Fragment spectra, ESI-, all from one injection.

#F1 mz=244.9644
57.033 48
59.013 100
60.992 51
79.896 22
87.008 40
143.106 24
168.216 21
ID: Tentative formulas, best first: C4H7O8P2-, score 0.25. RT = 5.0 min Energy setting: 35.

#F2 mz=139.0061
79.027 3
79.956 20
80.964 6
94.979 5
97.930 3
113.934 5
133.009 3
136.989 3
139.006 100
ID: Likely inorganic or metal-containing ion. RT = 6.1 min Energy setting: 35.

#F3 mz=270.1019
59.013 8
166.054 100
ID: Low-mass fragments fit 59.013 C2H3O2-. Tentative formulas, best first: C9H20NO6S-, score 0.48. RT = 5.2 min Energy setting: 35.

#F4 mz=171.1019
85.028 5 C4H5O2-
96.959 55
109.064 5
111.080 10 C7H11O-
127.075 28 C7H11O2-
127.112 13 C8H15O-
153.091 17 C9H13O2-
171.102 100 C9H15O3- (precursor)
ID: Tentative composition C9H15O3-. The spectrum may be mixed. RT = 4.2 min Energy setting: 35.

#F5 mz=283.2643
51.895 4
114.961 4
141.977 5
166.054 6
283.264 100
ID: Tentative composition C18H35O2-. RT = 6.2 min Energy setting: 35.

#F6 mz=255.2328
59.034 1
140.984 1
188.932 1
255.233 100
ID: Tentative composition C16H31O2-. RT = 4.3 min Energy setting: 35.

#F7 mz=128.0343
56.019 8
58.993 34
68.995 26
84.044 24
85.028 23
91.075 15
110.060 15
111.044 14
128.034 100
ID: Precursor loses HNCO to 85.028, CO2 to 84.044. RT = 6.1 min Energy setting: 35.

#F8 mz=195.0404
55.074 9
133.167 11
150.019 100 C7H4NO3-
165.043 18
176.895 21
176.929 22
195.040 20 C8H7N2O4- (precursor)
ID: Tentative composition C8H7N2O4-. RT = 4.8 min Energy setting: 35.

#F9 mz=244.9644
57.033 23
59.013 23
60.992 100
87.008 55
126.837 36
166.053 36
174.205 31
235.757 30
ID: No confident match or formula. RT = 3.9 min Energy setting: 35.

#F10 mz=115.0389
57.058 5
59.013 15 C2H3O2-
71.013 15 C3H3O2-
71.049 100 C4H7O-
97.028 30 C5H5O2-
103.957 7
115.039 36 C5H7O3- (precursor)
ID: Likely formula C5H8O3 ([M-H]-, ion C5H7O3-). The spectrum may be mixed. RT = 5.0 min Energy setting: 35.
Chance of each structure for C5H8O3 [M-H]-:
5-oxopentanoate, O=CCCCC(=O)O: 0.18
Levulinic acid, CC(=O)CCC(=O)O: 0.07
4-hydroxypent-2-enoic acid, CC(O)C=CC(=O)O: 0.06
2-Methylacetoacetic acid, CC(=O)C(C)C(=O)O: 0.04
5-hydroxypent-4-enoic acid, O=C(O)CCC=CO (in silico): 0.03
other: 0.62

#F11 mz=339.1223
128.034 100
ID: Tentative formulas, best first: C12H23N2O7S-, score 0.27; C15H19N2O7-, score 0.08. RT = 5.9 min Energy setting: 35.

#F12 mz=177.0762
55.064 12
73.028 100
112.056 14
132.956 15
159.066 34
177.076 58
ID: Precursor loses H2O to 159.066. Tentative formulas, best first: C7H13O5-, score 0.88. Assuming C7H13O5-: assigned ions: 159.066 C7H11O4-, 73.028 C3H5O2-. RT = 5.5 min Energy setting: 35.

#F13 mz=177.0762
71.013 11 C3H3O2-
73.028 100 C3H5O2-
123.045 11 C7H7O2-
159.066 31 C7H11O4-
177.076 31 C7H13O5- (precursor)
ID: Tentative composition C7H13O5-. RT = 5.2 min Energy setting: 35.

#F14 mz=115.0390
71.013 14 C3H3O2-
71.049 100 C4H7O-
91.078 17
97.029 20 C5H5O2-
110.873 8
115.039 61 C5H7O3- (precursor)
ID: Likely formula C5H8O3 ([M-H]-, ion C5H7O3-). The spectrum may be mixed. RT = 5.4 min Energy setting: 35.
Chance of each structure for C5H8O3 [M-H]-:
5-oxopentanoate, O=CCCCC(=O)O: 0.18
Levulinic acid, CC(=O)CCC(=O)O: 0.07
4-hydroxypent-2-enoic acid, CC(O)C=CC(=O)O: 0.06
2-Methylacetoacetic acid, CC(=O)C(C)C(=O)O: 0.04
5-hydroxypent-4-enoic acid, O=C(O)CCC=CO (in silico): 0.03
other: 0.62

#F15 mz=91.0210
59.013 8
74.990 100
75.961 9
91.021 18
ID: Tentative formulas, best first: C3H7OS-, score 0.11. RT = 3.4 min Energy setting: 35.

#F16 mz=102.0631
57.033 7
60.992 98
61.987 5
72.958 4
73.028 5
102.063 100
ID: Unassigned. RT = 6.0 min Energy setting: 35.

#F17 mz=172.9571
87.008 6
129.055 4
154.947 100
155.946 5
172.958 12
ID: Precursor loses H2O to 154.947. Tentative formulas, best first: C7H3Cl2O-, score 0.45. RT = 4.2 min Energy setting: 35.

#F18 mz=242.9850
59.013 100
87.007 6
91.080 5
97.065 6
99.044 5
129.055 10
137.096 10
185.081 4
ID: No annotation. RT = 5.2 min Energy setting: 35.

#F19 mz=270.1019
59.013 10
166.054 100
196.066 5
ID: Low-mass fragments fit 59.013 C2H3O2-. Tentative formulas, best first: C12H17ClN3O2-, score 0.44. RT = 6.0 min Energy setting: 35.

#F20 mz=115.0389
59.013 13 C2H3O2-
71.013 10 C3H3O2-
71.049 100 C4H7O-
91.075 13
91.080 8
97.028 23 C5H5O2-
115.039 67 C5H7O3- (precursor)
ID: Likely formula C5H8O3 ([M-H]-, ion C5H7O3-). The spectrum may be mixed. RT = 3.9 min Energy setting: 35.
Chance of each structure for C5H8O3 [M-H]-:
5-oxopentanoate, O=CCCCC(=O)O: 0.18
Levulinic acid, CC(=O)CCC(=O)O: 0.07
4-hydroxypent-2-enoic acid, CC(O)C=CC(=O)O: 0.06
2-Methylacetoacetic acid, CC(=O)C(C)C(=O)O: 0.04
5-hydroxypent-4-enoic acid, O=C(O)CCC=CO (in silico): 0.03
other: 0.62

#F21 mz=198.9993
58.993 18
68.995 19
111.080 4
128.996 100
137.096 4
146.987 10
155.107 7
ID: Tentative formulas, best first: C4H8O7P-, score 0.12. The spectrum may be mixed. RT = 3.8 min Energy setting: 35.

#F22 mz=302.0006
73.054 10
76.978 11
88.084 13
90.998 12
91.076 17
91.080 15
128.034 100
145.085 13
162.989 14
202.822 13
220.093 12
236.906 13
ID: Low-mass fragments fit 91.076 C4H11O2-. Tentative formulas, best first: C9H12BrF3NO2-, score 0.12. RT = 6.0 min Energy setting: 35.

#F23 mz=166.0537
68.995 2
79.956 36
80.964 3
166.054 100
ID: Likely inorganic or metal-containing ion. A better scan would help confirm this. RT = 5.4 min Energy setting: 35.

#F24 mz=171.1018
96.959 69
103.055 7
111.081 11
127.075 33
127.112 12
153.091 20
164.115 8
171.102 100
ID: Tentative composition C9H15O3-. The spectrum may be mixed. RT = 3.7 min Energy setting: 35.

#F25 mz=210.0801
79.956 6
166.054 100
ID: Tentative composition C10H12NO4-. Another ion of the same compound would help confirm this. Much of the strong signal is not assigned to this ion. RT = 4.0 min Energy setting: 35.

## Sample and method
Organism or sample type: Mus musculus
Acquired on: Thermo Q Exactive Orbitrap
Preparation in this study: Cells rinsed in ice-cold ammonium acetate, extracted with 80% methanol, dried, resuspended in water/acetonitrile; ZIC-pHILIC HILIC column, Q-Exactive, polarity switching, MS1 resolution 70,000.
Study design: Primary NK cells from human blood and mouse spleen were profiled by metabolomics either freshly isolated or after 3 days of IL-2/IL-15 culture. The design compares naive and cytokine-activated NK cells.
Material: primary NK cells from spleen
Treatment: IL-2 and IL-15 stimulation
Study: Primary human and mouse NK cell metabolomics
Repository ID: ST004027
